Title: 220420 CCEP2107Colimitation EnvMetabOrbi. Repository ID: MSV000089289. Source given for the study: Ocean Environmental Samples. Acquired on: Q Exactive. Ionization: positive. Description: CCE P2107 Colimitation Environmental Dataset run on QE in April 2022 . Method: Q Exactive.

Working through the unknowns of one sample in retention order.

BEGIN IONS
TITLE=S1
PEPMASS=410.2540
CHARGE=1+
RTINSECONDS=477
375.180 100
393.190 86
375.218 75 C22H31O5+
329.175 60 C20H25O4+
357.207 58 C22H29O4+
315.159 53 C19H23O4+
347.185 52 C20H27O5+
359.030 51
361.164 49
357.171 43
95.086 40 C7H11+
333.170 40 C19H25O5+
329.212 39 C21H29O3+
107.086 38 C8H11+
109.065 38 C7H9O+
93.070 34 C7H9+
121.101 32
119.086 31 C9H11+
161.096 31 C11H13O+
123.081 31 C8H11O+
171.117 31 C13H15+
301.180 30 C19H25O3+
255.138 29
135.081 29
145.101 29
343.155 28
173.097 28 C12H13O+
269.154 28
297.149 28 C19H21O3+
133.101 27
109.101 27 C8H13+
159.117 27 C12H15+
283.169 27 C19H23O2+
147.081 26 C10H11O+
297.186 25 C20H25O2+
163.112 25 C11H15O+
END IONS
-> Ion C22H36NO6+, likely [M+NH4]+ of C22H32O6; structure open. Estimated probability 0.97.

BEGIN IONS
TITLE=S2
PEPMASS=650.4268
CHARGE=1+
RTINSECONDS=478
650.428 100 precursor
121.101 13
93.070 12 C7H9+
95.086 10 C7H11+
81.070 10 C6H9+
109.065 9 C7H9O+
133.101 9
135.081 8
105.070 8 C8H9+
119.086 8 C9H11+
107.086 8 C8H11+
632.418 8 C36H58NO8+
85.065 8 C5H9O+
79.055 8 C6H7+
95.049 8 C6H7O+
111.081 7 C7H11O+
91.054 7 C7H7+
89.060 6
123.080 6 C8H11O+
131.086 6 C10H11+
167.108 6 C10H15O2+
151.076 6 C9H11O2+
137.096 6 C9H13O+
121.065 6 C8H9O+
159.117 5 C12H15+
143.086 5 C11H11+
163.113 5 C11H15O+
135.117 5 C10H15+
145.102 5
159.081 5 C11H11O+
199.112 5 C14H15O+
139.111 5 C9H15O+
147.080 5 C10H11O+
149.096 5 C10H13O+
125.096 5 C8H13O+
139.075 5 C8H11O2+
END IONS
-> Ion formula C36H60NO9+; adduct and structure open. A better scan would help confirm this. Estimated probability 0.92.

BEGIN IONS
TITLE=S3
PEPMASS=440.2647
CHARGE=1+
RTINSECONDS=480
440.267 100 precursor
101.060 99 C5H9O2+
405.186 72
422.254 64 C23H36NO6+
359.185 64 C21H27O5+
387.218 55 C23H31O5+
109.101 51 C8H13+
345.170 49 C20H25O5+
377.196 48 C21H29O6+
95.086 48 C7H11+
81.070 47 C6H9+
109.065 46 C7H9O+
95.049 45 C6H7O+
107.086 44 C8H11+
119.086 43 C9H11+
121.101 42
93.070 41 C7H9+
133.102 41
159.117 39 C12H15+
145.101 38
161.096 37 C11H13O+
341.211 37 C22H29O3+
391.169 35
105.070 34 C8H9+
135.081 34
175.112 33 C12H15O+
123.080 32 C8H11O+
373.161 32
363.180 32 C20H27O6+
423.199 31
359.224 31
171.117 30 C13H15+
139.076 30 C8H11O2+
345.207 30 C21H29O4+
137.096 30 C9H13O+
147.117 29 C11H15+
END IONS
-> Best ion formula, uncertain: C23H38NO7+. Estimated probability 0.80.

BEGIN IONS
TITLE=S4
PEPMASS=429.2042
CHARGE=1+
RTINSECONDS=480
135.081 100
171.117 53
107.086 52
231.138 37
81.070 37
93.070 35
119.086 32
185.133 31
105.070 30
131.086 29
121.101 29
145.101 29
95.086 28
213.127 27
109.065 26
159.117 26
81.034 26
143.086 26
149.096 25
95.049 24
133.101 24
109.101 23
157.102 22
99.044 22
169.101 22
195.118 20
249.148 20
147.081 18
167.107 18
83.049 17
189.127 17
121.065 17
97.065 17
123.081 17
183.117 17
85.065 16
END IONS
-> Formula candidates: C21H34O7P+ (score 0.74, explains 100%); C26H30NaO4+ (score 0.12, explains 100%). If right, neutral C21H33O7P, [M+H]+. Assuming C21H34O7P+: assigned ions: 231.138 C15H19O2+, 213.127 C15H17O+, 195.118 C15H15+, 189.127 C13H17O+, 185.133 C14H17+, 183.117 C14H15+, 171.117 C13H15+, 169.101 C13H13+, 167.107 C10H15O2+, 159.117 C12H15+, 157.102 C12H13+, 149.096 C10H13O+, 147.081 C10H11O+, 143.086 C11H11+, 131.086 C10H11+, 123.081 C8H11O+, 121.065 C8H9O+, 119.086 C9H11+, 109.101 C8H13+, 109.065 C7H9O+, 107.086 C8H11+, 105.070 C8H9+, 99.044 C5H7O2+, 97.065 C6H9O+, 95.086 C7H11+, 95.049 C6H7O+, 93.070 C7H9+, 85.065 C5H9O+, 83.049 C5H7O+, 81.070 C6H9+, 81.034 C5H5O+.

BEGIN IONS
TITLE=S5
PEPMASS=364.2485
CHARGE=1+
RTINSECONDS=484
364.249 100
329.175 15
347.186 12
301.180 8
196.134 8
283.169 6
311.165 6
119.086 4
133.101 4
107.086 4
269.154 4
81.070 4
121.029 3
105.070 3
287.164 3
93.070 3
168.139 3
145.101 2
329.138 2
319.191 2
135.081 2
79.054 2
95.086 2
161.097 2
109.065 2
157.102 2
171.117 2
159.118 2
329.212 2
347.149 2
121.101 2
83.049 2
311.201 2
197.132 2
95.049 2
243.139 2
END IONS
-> Neutral losses: H2O + NH3 to 329.212, C2H7N to 319.191. Small ions: 171.117 C13H15+, 168.139 C10H18NO+, 159.118 C12H15+, 157.102 C12H13+, 119.086 C9H11+, 109.065 C7H9O+, 107.086 C8H11+, 105.070 C8H9+, 95.086 C7H11+, 95.049 C6H7O+, 93.070 C7H9+, 83.049 C5H7O+, 81.070 C6H9+, 79.054 C6H7+.

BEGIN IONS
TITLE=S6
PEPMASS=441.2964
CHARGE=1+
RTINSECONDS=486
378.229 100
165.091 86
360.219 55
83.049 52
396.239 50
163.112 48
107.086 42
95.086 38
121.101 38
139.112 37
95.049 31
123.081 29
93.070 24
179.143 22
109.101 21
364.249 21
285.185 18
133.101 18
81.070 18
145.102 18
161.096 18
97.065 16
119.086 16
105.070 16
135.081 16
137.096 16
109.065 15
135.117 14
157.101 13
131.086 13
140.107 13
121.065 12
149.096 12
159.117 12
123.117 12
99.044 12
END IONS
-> Neutral losses: C2H7N to 396.239. Small ions: 165.091 C10H13O2+, 163.112 C11H15O+, 159.117 C12H15+, 157.101 C12H13+, 149.096 C10H13O+, 140.107 C8H14NO+, 139.112 C9H15O+, 137.096 C9H13O+, 135.117 C10H15+, 131.086 C10H11+, 123.117 C9H15+, 123.081 C8H11O+, 121.065 C8H9O+, 119.086 C9H11+, 109.101 C8H13+, 109.065 C7H9O+, 107.086 C8H11+, 105.070 C8H9+, 99.044 C5H7O2+, 97.065 C6H9O+, 95.086 C7H11+, 95.049 C6H7O+, 93.070 C7H9+, 83.049 C5H7O+, 81.070 C6H9+.

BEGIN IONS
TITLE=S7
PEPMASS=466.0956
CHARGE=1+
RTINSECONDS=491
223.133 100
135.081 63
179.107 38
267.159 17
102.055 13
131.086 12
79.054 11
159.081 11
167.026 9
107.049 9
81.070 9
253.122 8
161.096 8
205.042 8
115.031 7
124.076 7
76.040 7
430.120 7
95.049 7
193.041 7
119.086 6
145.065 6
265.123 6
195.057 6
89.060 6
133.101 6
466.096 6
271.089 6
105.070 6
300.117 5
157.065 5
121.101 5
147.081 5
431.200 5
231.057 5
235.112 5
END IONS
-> Formula candidates: C13H25NO15P+ (score 0.63, explains 91%). Assuming C13H25NO15P+: peaks explained: 223.133 C13H19O3+, 179.107 C11H15O2+, 161.096 C11H13O+, 159.081 C11H11O+, 157.065 C11H9O+, 147.081 C10H11O+, 145.065 C10H9O+, 131.086 C10H11+, 124.076 C7H10NO+, 119.086 C9H11+, 107.049 C7H7O+, 105.070 C8H9+, 102.055 C4H8NO2+, 95.049 C6H7O+, 89.060 C4H9O2+, 81.070 C6H9+, 79.054 C6H7+, 76.040 C2H6NO2+.

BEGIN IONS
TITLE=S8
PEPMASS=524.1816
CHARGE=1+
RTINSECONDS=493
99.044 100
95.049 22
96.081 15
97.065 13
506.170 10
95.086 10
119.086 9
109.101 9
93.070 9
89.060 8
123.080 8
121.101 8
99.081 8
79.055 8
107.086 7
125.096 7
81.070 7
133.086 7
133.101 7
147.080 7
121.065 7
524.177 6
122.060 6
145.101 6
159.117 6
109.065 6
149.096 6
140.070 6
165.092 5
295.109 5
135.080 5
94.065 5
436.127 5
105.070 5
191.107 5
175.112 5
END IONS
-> Formula candidates: C30H26N3O6+ (score 0.43, explains 100%). Small ions: 159.117 C12H15+, 149.096 C10H13O+, 140.070 C7H10NO2+, 125.096 C8H13O+, 123.080 C8H11O+, 122.060 C7H8NO+, 121.065 C8H9O+, 119.086 C9H11+, 109.101 C8H13+, 109.065 C7H9O+, 107.086 C8H11+, 99.081 C6H11O+, 99.044 C5H7O2+, 97.065 C6H9O+, 96.081 C6H10N+, 95.086 C7H11+, 95.049 C6H7O+, 94.065 C6H8N+, 93.070 C7H9+, 89.060 C4H9O2+, 81.070 C6H9+, 79.055 C6H7+.

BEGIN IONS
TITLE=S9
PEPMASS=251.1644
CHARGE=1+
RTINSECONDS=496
251.164 100 precursor
233.154 36 C15H21O2+
233.117 27
175.112 24 C12H15O+
205.159 22 C14H21O+
147.117 21 C11H15+
205.123 18 C13H17O2+
107.086 15 C8H11+
145.101 15
191.143 14 C13H19O+
173.133 14 C13H17+
187.148 14 C14H19+
215.144 14 C15H19O+
119.086 14 C9H11+
191.107 13 C12H15O2+
133.101 13
105.070 12 C8H9+
123.081 12 C8H11O+
157.101 11 C12H13+
131.086 11 C10H11+
121.101 11
95.086 11 C7H11+
93.070 10 C7H9+
149.060 10 C9H9O2+
109.065 10 C7H9O+
163.112 10 C11H15O+
219.138 9 C14H19O2+
159.117 9 C12H15+
149.096 9 C10H13O+
173.096 8 C12H13O+
197.133 8 C15H17+
135.081 8
109.101 8 C8H13+
177.091 8 C11H13O2+
81.070 8 C6H9+
151.076 7 C9H11O2+
END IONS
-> Ion C15H23O3+, likely [M+H]+ of C15H22O3; structure open. Estimated probability 0.88.

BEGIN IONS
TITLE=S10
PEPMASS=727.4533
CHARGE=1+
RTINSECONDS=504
727.455 100 precursor
225.197 16 C13H25N2O+
709.444 11 C41H61N2O8+
691.430 5 C41H59N2O7+
99.044 2 C5H7O2+
100.112 2 C6H14N+
673.426 2
212.165 2 C12H22NO2+
105.070 1 C8H9+
175.111 1 C12H15O+
81.070 1 C6H9+
135.080 1
89.060 1
121.102 1
151.075 1 C9H11O2+
193.903 1
107.085 1 C8H11+
145.848 1
167.085 1 C13H11+
217.123 1 C14H17O2+
213.133 1
119.086 1 C9H11+
END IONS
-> Best ion formula, uncertain: C41H63N2O9+. Estimated probability 0.58.

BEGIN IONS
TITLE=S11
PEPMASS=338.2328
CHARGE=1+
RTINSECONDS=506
338.233 100 precursor
321.170 86
119.086 73 C9H11+
303.159 68
321.207 66 C19H29O4+
303.196 60 C19H27O3+
275.165 53 C17H23O3+
109.101 50 C8H13+
109.065 50 C7H9O+
107.086 47 C8H11+
159.117 46 C12H15+
95.086 46 C7H11+
285.185 45 C19H25O2+
81.070 42 C6H9+
320.223 40 C19H30NO3+
135.117 36 C10H15+
145.102 36
93.070 35 C7H9+
121.102 35
133.101 35
261.149 35 C16H21O3+
275.201 32 C18H27O2+
137.096 31 C9H13O+
257.155 30 C17H21O2+
243.139 29 C16H19O2+
173.133 28 C13H17+
215.180 28 C16H23+
243.175 25 C17H23O+
289.144 25
285.149 22
105.070 22 C8H9+
135.081 21
201.128 21
217.159 21 C15H21O+
95.049 21 C6H7O+
161.096 20 C11H13O+
END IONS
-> Ion formula C19H32NO4+; adduct and structure open. Estimated probability 0.99.

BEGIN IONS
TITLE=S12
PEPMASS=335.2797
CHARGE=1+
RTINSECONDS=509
83.086 100 C6H11+
97.101 35 C7H13+
81.070 28 C6H9+
95.086 28 C7H11+
317.175 24
107.086 19 C8H11+
109.101 18 C8H13+
119.086 18 C9H11+
133.101 18
93.070 15 C7H9+
123.081 14 C8H11O+
173.133 14 C13H17+
145.101 14
317.212 14
159.117 14 C12H15+
121.101 14
109.065 14 C7H9O+
257.154 13
105.070 13 C8H9+
303.159 13
95.049 13 C6H7O+
157.102 12
161.096 12
147.117 12 C11H15+
271.170 11
299.201 10
299.165 10
135.081 10
143.086 10
149.096 10 C10H13O+
173.096 10
285.148 10
215.143 9
171.117 9
318.176 9
289.180 9
END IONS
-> Ion C18H39O5+, likely [M+H]+ of C18H38O5; structure open. Estimated probability 0.85.

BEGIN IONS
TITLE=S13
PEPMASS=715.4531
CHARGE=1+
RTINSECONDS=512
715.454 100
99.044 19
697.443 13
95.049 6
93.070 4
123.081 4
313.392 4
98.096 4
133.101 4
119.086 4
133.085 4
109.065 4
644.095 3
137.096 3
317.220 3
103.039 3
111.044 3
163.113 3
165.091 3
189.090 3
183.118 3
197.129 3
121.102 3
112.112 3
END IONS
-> Neutral losses: H2O to 697.443. Small ions: 165.091 C10H13O2+, 123.081 C8H11O+, 119.086 C9H11+, 112.112 C7H14N+, 109.065 C7H9O+, 103.039 C4H7O3+, 99.044 C5H7O2+, 98.096 C6H12N+, 95.049 C6H7O+, 93.070 C7H9+.

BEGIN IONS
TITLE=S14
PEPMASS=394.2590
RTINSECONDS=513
359.185 100
377.196 69
331.191 55 C20H27O4+
345.170 40
359.224 39
313.180 33 C20H25O3+
95.086 32 C7H11+
299.164 31 C19H23O3+
317.175 31 C19H25O4+
119.086 31 C9H11+
107.086 30 C8H11+
341.210 28
109.101 28 C8H13+
133.101 28
271.170 27
327.159 27
105.070 26 C8H9+
161.097 25 C11H13O+
341.179 25
157.101 24 C12H13+
313.217 24 C21H29O2+
175.112 23 C12H15O+
81.070 22 C6H9+
173.096 22 C12H13O+
93.070 21 C7H9+
121.101 21
135.080 21
197.133 21 C15H17+
225.129 21
257.155 20
95.049 20 C6H7O+
145.102 20
201.127 20 C14H17O+
131.085 20 C10H11+
109.065 20 C7H9O+
183.117 20 C14H15+
END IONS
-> Ion C22H36NO5+, likely [M+NH4]+ of C22H32O5; structure open. Estimated probability 0.87.

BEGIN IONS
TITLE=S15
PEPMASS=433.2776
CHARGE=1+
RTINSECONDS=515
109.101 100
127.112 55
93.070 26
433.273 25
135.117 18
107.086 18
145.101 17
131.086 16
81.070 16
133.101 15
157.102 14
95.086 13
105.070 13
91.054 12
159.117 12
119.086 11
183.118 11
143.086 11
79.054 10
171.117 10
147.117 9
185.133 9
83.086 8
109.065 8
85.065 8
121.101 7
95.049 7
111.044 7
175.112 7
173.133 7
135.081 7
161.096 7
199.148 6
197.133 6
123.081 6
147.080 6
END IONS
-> Formula candidates: C26H41O3S+ (score 0.40, explains 96%); C20H42NaO8+ (score 0.11, explains 96%). Small ions: 173.133 C13H17+, 171.117 C13H15+, 159.117 C12H15+, 157.102 C12H13+, 147.117 C11H15+, 143.086 C11H11+, 135.117 C10H15+, 131.086 C10H11+, 127.112 C8H15O+, 123.081 C8H11O+, 119.086 C9H11+, 111.044 C6H7O2+, 109.101 C8H13+, 109.065 C7H9O+, 107.086 C8H11+, 105.070 C8H9+, 95.086 C7H11+, 95.049 C6H7O+, 93.070 C7H9+, 91.054 C7H7+, 85.065 C5H9O+, 83.086 C6H11+, 81.070 C6H9+, 79.054 C6H7+.

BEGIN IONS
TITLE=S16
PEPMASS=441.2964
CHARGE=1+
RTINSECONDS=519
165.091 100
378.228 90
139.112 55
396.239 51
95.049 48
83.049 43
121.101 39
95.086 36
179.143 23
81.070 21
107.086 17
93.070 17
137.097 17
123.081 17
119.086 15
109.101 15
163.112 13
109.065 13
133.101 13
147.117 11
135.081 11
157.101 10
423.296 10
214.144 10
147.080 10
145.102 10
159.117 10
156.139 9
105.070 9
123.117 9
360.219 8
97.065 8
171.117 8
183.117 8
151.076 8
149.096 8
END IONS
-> Formula candidates: C23H41N2O6+ (score 0.81, explains 100%). Assuming C23H41N2O6+: fragment formulas: 396.239 C21H34NO6+, 378.228 C21H32NO5+, 214.144 C11H20NO3+, 183.117 C14H15+, 179.143 C12H19O+, 171.117 C13H15+, 165.091 C10H13O2+, 163.112 C11H15O+, 159.117 C12H15+, 157.101 C12H13+, 156.139 C9H18NO+, 151.076 C9H11O2+, 149.096 C10H13O+, 147.117 C11H15+, 147.080 C10H11O+, 139.112 C9H15O+, 137.097 C9H13O+, 123.117 C9H15+, 123.081 C8H11O+, 119.086 C9H11+, 109.101 C8H13+, 109.065 C7H9O+, 107.086 C8H11+, 105.070 C8H9+, 97.065 C6H9O+, 95.086 C7H11+, 95.049 C6H7O+, 93.070 C7H9+, 83.049 C5H7O+, 81.070 C6H9+. Neutral losses: C2H7N to 396.239.
